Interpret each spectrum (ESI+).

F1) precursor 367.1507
105.066 10 "C3H9N2O2+"
136.941 10
138.051 24
144.080 15 "C10H10N+"
146.062 12
156.076 16
168.083 16
181.086 29 "C10H13O3+"
188.071 100 "C11H10NO2+"
198.087 11
200.071 11 "C12H10NO2+"
202.081 18
203.080 13 "C11H11N2O2+"
204.886 17
209.081 13 "C11H13O4+"
229.096 74 "C13H13N2O2+"
240.105 12
245.897 11
246.118 36
247.107 12 "C13H15N2O3+"
258.112 18 "C15H16NO3+"
271.100 19
276.123 31 "C15H18NO4+ loss of C2H5NO3"
276.879 11
283.108 15 "C16H15N2O3+ loss of CH8O4"
286.322 21
298.834 12
298.888 15
303.137 33
307.988 19
316.943 11
331.086 9
331.132 15
332.114 48 "C17H18NO6+ loss of H2O + NH3"
349.138 41 "C17H21N2O6+ loss of H2O"
367.147 20 "C17H23N2O7+ (precursor)"
Best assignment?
Ion formula probably C17H23N2O7+. Elutes at 325 s.

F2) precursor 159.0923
73.040 8
105.068 5
115.051 6
117.056 10
118.066 5 "C8H8N+ loss of C2H3N"
118.948 5
125.914 7
130.066 24 "C9H8N+ loss of CH3N"
131.066 6
131.076 4
132.081 100 "C9H10N+ loss of HCN"
142.065 21 "C10H8N+ loss of NH3"
159.092 81 "C10H11N2+ (precursor)"
What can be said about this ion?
C10H11N2+; most likely C10H10N2 as [M+H]+. No structure assigned. Elutes at 331 s.
Candidates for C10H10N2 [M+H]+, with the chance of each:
- 1,2,3,4-tetrahydropyrrolo[2,3-b]indole, c1ccc2c3c([nH]c2c1)NCC3: 0.15
- not listed: 0.85

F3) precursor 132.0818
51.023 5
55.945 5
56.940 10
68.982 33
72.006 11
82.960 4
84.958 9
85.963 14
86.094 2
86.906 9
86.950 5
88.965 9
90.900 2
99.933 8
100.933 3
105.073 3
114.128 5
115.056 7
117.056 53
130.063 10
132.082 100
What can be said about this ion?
Ion formula probably C9H10N+. Elutes at 332 s.

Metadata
Organism or sample type: Mus musculus
MS platform: 6545 Q-TOF LC/MS
Preparation in this study: BALF extracted with chloroform-methanol-water (1:3:1); Agilent 6545 Q-TOF, Poroshell 120 SB-C18 reversed-phase column, positive ESI mode, MS1 threshold 1E4, MS2 1E3.
Treatment: ARDS, LPS
Latitude and longitude as deposited: 40.00 N, 83.02 W
Material: bronchoalveolar lavage fluid
Health: ARDS
Extract: chloroform-methanol-water (1:3:1)
Project: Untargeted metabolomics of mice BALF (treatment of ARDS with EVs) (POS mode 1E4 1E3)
Keywords: BALF, Mouse, ARDS, lung inflammation, Extracellular vesicles
